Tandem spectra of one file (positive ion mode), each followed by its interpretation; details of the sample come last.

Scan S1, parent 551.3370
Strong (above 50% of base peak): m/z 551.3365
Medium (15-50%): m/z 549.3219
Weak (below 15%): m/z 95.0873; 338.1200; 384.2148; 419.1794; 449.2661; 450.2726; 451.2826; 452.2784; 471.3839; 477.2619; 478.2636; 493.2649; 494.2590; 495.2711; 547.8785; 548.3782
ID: Losses from the precursor: C4H8 to 495.2711, SO3 to 471.3839. Fragments with one fitting formula: 95.0873 C7H11+. It comes off at 8.4 min.

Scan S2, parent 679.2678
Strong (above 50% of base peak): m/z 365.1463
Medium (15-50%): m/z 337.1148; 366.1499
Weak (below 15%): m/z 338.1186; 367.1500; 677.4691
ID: Candidate ion formulas, none certain: C33H43O15+ 0.09. It comes off at 9.2 min.

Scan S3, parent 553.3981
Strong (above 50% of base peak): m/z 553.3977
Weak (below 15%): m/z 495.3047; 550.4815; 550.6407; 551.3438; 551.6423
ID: Ion formula probably C30H56NaO7+. What was isolated is the M+2 isotope of that ion. It comes off at 9.3 min.

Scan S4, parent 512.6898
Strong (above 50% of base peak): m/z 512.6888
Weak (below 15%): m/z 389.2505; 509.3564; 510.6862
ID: Reads as inorganic or metal-containing ion. A better scan would help confirm this. It comes off at 9.4 min.

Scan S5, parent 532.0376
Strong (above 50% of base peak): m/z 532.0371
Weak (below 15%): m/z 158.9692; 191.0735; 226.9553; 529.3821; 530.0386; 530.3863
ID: Reads as inorganic or metal-containing ion. A better scan would help confirm this. It comes off at 9.6 min.

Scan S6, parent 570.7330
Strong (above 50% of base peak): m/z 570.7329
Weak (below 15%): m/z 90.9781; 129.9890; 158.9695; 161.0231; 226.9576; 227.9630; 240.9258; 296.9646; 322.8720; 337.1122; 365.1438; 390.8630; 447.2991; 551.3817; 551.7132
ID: Reads as inorganic or metal-containing ion. A better scan would help confirm this. It comes off at 9.9 min.

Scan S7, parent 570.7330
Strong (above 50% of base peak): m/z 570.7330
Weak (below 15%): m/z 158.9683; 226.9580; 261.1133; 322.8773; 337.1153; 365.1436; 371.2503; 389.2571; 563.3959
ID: Reads as inorganic or metal-containing ion. A better scan would help confirm this. It comes off at 10.0 min.

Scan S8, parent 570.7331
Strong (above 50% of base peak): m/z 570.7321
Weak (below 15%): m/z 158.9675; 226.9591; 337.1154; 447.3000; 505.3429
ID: Reads as inorganic or metal-containing ion. A better scan would help confirm this. It comes off at 10.0 min.

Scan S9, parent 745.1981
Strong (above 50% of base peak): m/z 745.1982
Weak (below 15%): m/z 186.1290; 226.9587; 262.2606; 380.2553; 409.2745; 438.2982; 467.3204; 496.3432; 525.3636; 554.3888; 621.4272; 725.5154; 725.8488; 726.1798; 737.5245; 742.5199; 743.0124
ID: Unknown. It comes off at 10.0 min.

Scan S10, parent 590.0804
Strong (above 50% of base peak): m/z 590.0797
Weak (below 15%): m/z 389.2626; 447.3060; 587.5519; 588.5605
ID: Reads as inorganic or metal-containing ion. A better scan would help confirm this. It comes off at 10.2 min.

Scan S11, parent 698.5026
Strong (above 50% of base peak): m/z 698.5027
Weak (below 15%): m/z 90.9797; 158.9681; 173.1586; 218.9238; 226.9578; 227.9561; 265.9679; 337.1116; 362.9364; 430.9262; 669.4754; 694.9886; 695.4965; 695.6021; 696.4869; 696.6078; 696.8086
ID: Reads as inorganic or metal-containing ion. It comes off at 10.3 min.

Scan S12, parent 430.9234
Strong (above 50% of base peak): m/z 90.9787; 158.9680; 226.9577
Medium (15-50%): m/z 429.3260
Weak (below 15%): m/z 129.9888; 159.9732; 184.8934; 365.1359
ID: Reads as inorganic or metal-containing ion. It comes off at 10.4 min.

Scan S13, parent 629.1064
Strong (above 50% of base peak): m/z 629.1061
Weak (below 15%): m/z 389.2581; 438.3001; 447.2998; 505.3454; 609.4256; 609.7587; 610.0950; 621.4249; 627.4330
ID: Reads as inorganic or metal-containing ion. A better scan would help confirm this. It comes off at 10.6 min.

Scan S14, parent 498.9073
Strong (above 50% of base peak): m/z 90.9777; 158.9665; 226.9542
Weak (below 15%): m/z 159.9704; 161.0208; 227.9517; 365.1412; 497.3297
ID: Reads as salt cluster ion (C7H3O10F6Na6+). It comes off at 11.1 min.

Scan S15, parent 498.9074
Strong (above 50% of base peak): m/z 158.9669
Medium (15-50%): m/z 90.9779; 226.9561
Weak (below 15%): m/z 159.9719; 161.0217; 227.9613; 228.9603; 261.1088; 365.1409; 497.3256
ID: Reads as salt cluster ion (C7H3O10F6Na6+). It comes off at 11.1 min.

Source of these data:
Organism or sample type: Homo sapiens
Acquired on: impact
Material: Urine
Method: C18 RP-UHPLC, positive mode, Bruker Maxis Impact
Title: SEED - Disease-associated microbial species, for disease diagnosis and preventionof Type I diabetes
